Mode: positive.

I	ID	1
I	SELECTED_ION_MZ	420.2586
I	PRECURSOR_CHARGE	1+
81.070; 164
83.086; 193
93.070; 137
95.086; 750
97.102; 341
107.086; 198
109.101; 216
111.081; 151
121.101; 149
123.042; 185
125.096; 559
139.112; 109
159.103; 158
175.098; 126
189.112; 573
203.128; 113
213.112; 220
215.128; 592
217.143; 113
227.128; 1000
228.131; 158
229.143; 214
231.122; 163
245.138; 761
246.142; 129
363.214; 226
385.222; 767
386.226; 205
Ion formula probably C20H38NO8+. RT 243 s.
Assigned peaks: 81.070 = C6H9+; 83.086 = C6H11+; 93.070 = C7H9+; 95.086 = C7H11+; 97.102 = C7H13+; 107.086 = C8H11+; 109.101 = C8H13+; 111.081 = C7H11O+; 121.101 = C9H13+; 139.112 = C9H15O+; 189.112 = C9H17O4+; 203.128 = C10H19O4+; 213.112 = C11H17O4+; 215.128 = C11H19O4+; 217.143 = C11H21O4+; 227.128 = C12H19O4+ (C8H19NO4 lost); 229.143 = C12H21O4+ (C8H17NO4 lost); 231.122 = C11H19O5+ (C9H19NO3 lost); 245.138 = C12H21O5+ (C8H17NO3 lost); 385.222 = C20H33O7+ (H2O + NH3 lost)

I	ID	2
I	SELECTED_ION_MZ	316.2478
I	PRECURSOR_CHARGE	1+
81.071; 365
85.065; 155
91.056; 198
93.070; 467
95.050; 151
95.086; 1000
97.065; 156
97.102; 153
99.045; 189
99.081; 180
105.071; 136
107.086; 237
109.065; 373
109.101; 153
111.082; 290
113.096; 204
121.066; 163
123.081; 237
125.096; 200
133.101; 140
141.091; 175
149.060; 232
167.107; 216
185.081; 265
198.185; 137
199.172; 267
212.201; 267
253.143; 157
Ion formula probably C17H34NO4+. RT 241 s.
Assigned peaks: 81.071 = C6H9+; 85.065 = C5H9O+; 93.070 = C7H9+; 95.050 = C6H7O+; 95.086 = C7H11+; 97.065 = C6H9O+; 97.102 = C7H13+; 99.045 = C5H7O2+; 99.081 = C6H11O+; 107.086 = C8H11+; 109.065 = C7H9O+; 109.101 = C8H13+; 113.096 = C7H13O+; 133.101 = C10H13+ (C7H21NO4 lost); 141.091 = C8H13O2+ (C9H21NO2 lost); 149.060 = C9H9O2+ (C8H25NO2 lost); 167.107 = C10H15O2+ (C7H19NO2 lost); 198.185 = C12H24NO+ (C5H10O3 lost); 212.201 = C13H26NO+ (C4H8O3 lost)

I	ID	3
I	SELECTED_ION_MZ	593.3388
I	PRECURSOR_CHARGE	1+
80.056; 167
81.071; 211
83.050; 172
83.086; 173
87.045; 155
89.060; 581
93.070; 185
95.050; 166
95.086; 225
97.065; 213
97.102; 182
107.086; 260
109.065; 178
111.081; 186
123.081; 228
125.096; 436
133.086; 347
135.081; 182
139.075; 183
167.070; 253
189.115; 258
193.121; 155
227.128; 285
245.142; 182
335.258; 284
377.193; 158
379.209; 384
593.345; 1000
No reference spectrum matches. Formula: undetermined. Fragments with one fitting formula: 135.081 C9H11O+, 111.081 C7H11O+, 109.065 C7H9O+, 107.086 C8H11+, 97.102 C7H13+, 97.065 C6H9O+, 95.086 C7H11+, 95.050 C6H7O+, 93.070 C7H9+, 89.060 C4H9O2+, 87.045 C4H7O2+, 83.086 C6H11+, 83.050 C5H7O+, 81.071 C6H9+. Possible markers: 89.060 (polyethylene glycol unit). RT 251 s.

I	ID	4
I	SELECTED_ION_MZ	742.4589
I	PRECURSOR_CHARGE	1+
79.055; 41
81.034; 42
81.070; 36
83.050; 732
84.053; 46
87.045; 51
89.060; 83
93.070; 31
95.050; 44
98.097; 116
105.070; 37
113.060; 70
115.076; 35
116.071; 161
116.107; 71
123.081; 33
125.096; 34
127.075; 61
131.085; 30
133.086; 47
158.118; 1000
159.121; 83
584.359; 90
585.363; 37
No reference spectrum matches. Formula: undetermined. Fragments with one fitting formula: 127.075 C7H11O2+, 116.107 C6H14NO+, 116.071 C5H10NO2+, 113.060 C6H9O2+, 98.097 C6H12N+, 89.060 C4H9O2+, 87.045 C4H7O2+, 83.050 C5H7O+. RT 251 s.

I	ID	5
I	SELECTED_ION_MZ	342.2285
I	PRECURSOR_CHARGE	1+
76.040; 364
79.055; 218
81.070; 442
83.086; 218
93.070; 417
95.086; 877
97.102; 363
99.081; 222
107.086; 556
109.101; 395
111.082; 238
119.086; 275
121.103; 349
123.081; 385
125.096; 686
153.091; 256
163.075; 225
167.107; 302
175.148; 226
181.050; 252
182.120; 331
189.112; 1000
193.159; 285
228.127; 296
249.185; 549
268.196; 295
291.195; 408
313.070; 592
A weak lead: FA 16:2;O2 amide of glycine, C18H31NO5, [M+H]+. RT 248 s.
Assigned peaks: 76.040 = C2H6NO2+; 79.055 = C6H7+; 81.070 = C6H9+; 83.086 = C6H11+; 93.070 = C7H9+; 95.086 = C7H11+; 97.102 = C7H13+; 99.081 = C6H11O+; 107.086 = C8H11+; 109.101 = C8H13+; 119.086 = C9H11+; 153.091 = C9H13O2+ (C9H19NO3 lost); 163.075 = C10H11O2+ (C8H21NO3 lost); 167.107 = C10H15O2+ (C8H17NO3 lost); 175.148 = C13H19+ (C5H13NO5 lost); 181.050 = C9H9O4+ (C9H23NO lost); 189.112 = C9H17O4+ (C9H15NO lost); 193.159 = C13H21O+ (C5H11NO4 lost); 249.185 = C16H25O2+ (C2H7NO3 lost)

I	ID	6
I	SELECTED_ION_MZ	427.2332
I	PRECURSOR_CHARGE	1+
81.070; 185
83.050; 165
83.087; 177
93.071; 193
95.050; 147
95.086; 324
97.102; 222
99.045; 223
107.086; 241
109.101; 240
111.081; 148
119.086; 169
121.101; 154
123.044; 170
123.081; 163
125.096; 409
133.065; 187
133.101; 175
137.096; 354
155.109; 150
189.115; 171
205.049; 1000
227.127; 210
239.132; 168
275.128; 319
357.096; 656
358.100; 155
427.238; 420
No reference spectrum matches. Formula: undetermined. Fragments with one fitting formula: 133.101 C10H13+, 123.044 C7H7O2+, 121.101 C9H13+, 119.086 C9H11+, 111.081 C7H11O+, 109.101 C8H13+, 107.086 C8H11+, 99.045 C5H7O2+, 97.102 C7H13+, 95.086 C7H11+, 95.050 C6H7O+, 83.050 C5H7O+, 81.070 C6H9+. RT 249 s.

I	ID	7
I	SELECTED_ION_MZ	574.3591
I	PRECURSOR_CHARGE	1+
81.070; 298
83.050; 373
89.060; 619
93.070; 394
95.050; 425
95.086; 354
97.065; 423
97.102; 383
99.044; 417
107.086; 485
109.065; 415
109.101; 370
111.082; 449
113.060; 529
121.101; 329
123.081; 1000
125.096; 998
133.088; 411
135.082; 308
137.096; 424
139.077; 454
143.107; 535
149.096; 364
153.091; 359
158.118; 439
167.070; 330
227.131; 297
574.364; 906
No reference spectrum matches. Ranked ion formulas (unconfirmed): C29H52NO10+, score 0.86. Top candidate: [M+H]+ of C29H51NO10. Under C29H52NO10+: main product ions: 167.070 C9H11O3+, 158.118 C8H16NO2+, 153.091 C9H13O2+, 149.096 C10H13O+, 143.107 C8H15O2+, 137.096 C9H13O+, 121.101 C9H13+, 113.060 C6H9O2+, 109.101 C8H13+, 109.065 C7H9O+, 107.086 C8H11+, 99.044 C5H7O2+, 97.102 C7H13+, 97.065 C6H9O+, 95.086 C7H11+, 95.050 C6H7O+, 93.070 C7H9+, 89.060 C4H9O2+, 83.050 C5H7O+, 81.070 C6H9+. RT 250 s.

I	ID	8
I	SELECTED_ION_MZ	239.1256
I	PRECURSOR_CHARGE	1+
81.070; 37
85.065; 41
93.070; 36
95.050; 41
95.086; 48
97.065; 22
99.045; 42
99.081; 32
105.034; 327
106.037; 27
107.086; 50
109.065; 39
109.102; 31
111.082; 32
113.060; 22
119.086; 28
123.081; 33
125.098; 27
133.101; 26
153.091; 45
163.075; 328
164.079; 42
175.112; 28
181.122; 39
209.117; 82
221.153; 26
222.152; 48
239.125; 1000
Ion C11H20NaO4+, likely [M+Na]+ of C11H20O4; structure open. This ion alone may not settle the call. RT 241 s.
Assigned peaks: 81.070 = C6H9+ (C5H11NaO4 lost); 85.065 = C5H9O+ (C6H11NaO3 lost); 93.070 = C7H9+ (C4H11NaO4 lost); 95.050 = C6H7O+ (C5H13NaO3 lost); 95.086 = C7H11+ (C4H9NaO4 lost); 97.065 = C6H9O+ (C5H11NaO3 lost); 99.045 = C5H7O2+ (C6H13NaO2 lost); 99.081 = C6H11O+ (C5H9NaO3 lost); 105.034 = C7H5O+ (C4H15NaO3 lost); 107.086 = C8H11+ (C3H9NaO4 lost); 109.065 = C7H9O+ (C4H11NaO3 lost); 109.102 = C8H13+ (C3H7NaO4 lost); 113.060 = C6H9O2+ (C5H11NaO2 lost); 119.086 = C9H11+ (C2H9NaO4 lost); 133.101 = C10H13+ (CH7NaO4 lost); 153.091 = C9H13O2+ (C2H7NaO2 lost); 181.122 = C11H17O2+ (H3NaO2 lost); 239.125 = precursor

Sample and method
Source: Homo sapiens
Mass spectrometer: Q Exactive
Sample metadata: material: skin swab
Title: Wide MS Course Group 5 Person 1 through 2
